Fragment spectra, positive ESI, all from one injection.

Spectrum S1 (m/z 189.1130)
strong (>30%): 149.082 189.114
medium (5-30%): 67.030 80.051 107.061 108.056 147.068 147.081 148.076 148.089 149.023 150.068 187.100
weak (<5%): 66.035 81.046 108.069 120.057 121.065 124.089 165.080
Ion C10H13N4+, likely [M+H]+ of C10H12N4; structure open. A better scan would help confirm this. RT 12.1 min.
Fragment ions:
- 66.035: C4H4N+ (C6H9N3 lost)
- 67.030: C3H3N2+ (C7H10N2 lost)
- 80.051: C5H6N+ (C5H7N3 lost)
- 81.046: C4H5N2+ (C6H8N2 lost)
- 107.061: C6H7N2+ (C4H6N2 lost)
- 108.056: C5H6N3+ (C5H7N lost)
- 147.068: C7H7N4+ (C3H6 lost)
- 148.089: C8H10N3+ (C2H3N lost)
- 149.082: C7H9N4+ (C3H4 lost)
- 189.114: C10H13N4+ precursor

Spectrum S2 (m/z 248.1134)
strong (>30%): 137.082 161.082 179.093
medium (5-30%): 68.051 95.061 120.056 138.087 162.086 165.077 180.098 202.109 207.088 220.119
Ion formula probably C11H14N5O2+. RT 12.1 min.
Fragment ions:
- 68.051: C4H6N+ (C7H8N4O2 lost)
- 95.061: C5H7N2+ (C6H7N3O2 lost)
- 120.056: C6H6N3+ (C5H8N2O2 lost)
- 137.082: C6H9N4+ (C5H5NO2 lost)
- 161.082: C8H9N4+ (C3H5NO2 lost)
- 165.077: C7H9N4O+ (C4H5NO lost)
- 179.093: C8H11N4O+ (C3H3NO lost)
- 202.109: C10H12N5+ (CH2O2 lost)
- 207.088: C9H11N4O2+ (C2H3N lost)
- 220.119: C10H14N5O+ (CO lost)

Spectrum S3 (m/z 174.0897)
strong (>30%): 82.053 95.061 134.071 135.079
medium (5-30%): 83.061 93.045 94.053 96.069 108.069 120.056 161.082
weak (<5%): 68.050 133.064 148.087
Small ions: 95.061 C5H7N2+, 83.061 C4H7N2+. RT 12.1 min.

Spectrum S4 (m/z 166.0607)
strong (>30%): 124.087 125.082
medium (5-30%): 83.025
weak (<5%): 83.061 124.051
Ion formula probably C7H8N3O2+. Another ion of the same compound would help confirm this. Much of the strong signal is not assigned to this ion. RT 12.1 min.

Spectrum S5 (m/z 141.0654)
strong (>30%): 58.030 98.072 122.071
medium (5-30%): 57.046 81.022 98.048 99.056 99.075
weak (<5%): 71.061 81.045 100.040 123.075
Ion C6H9N2O2+, likely [M+H]+ of C6H8N2O2; structure open. Much of the strong signal is not assigned to this ion. RT 12.1 min.

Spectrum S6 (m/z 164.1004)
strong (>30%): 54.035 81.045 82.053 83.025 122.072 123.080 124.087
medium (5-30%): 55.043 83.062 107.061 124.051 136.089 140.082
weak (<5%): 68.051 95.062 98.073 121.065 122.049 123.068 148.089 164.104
Ion formula probably C8H11N4+. What was isolated is the M+1 isotope of that ion. RT 12.1 min.

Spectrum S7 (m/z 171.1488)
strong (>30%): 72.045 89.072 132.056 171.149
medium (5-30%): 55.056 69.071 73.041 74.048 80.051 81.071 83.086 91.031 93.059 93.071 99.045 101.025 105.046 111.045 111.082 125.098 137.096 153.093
Ion C9H19N2O+, likely [M+H]+ of C9H18N2O; structure open. RT 12.1 min.
Fragment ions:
- 55.056: C4H7+ (C5H12N2O lost)
- 69.071: C5H9+ (C4H10N2O lost)
- 72.045: C3H6NO+ (C6H13N lost)
- 73.041: C2H5N2O+ (C7H14 lost)
- 80.051: C5H6N+ (C4H13NO lost)
- 81.071: C6H9+ (C3H10N2O lost)
- 83.086: C6H11+ (C3H8N2O lost)
- 89.072: C3H9N2O+ (C6H10 lost)
- 93.071: C7H9+ (C2H10N2O lost)
- 111.082: C7H11O+ (C2H8N2 lost)
- 125.098: C8H13O+ (CH6N2 lost)
- 171.149: C9H19N2O+ precursor

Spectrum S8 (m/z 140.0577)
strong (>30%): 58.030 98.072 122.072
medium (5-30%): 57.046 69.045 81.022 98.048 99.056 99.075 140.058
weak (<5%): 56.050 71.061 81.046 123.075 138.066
Neutral losses: C2H2O to 98.048. Small ions: 99.056 C4H7N2O+, 69.045 C3H5N2+, 57.046 C2H5N2+. RT 12.1 min.

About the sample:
Source given for the study: Law enforcement seizures, Powder
Extract: methanol
Material: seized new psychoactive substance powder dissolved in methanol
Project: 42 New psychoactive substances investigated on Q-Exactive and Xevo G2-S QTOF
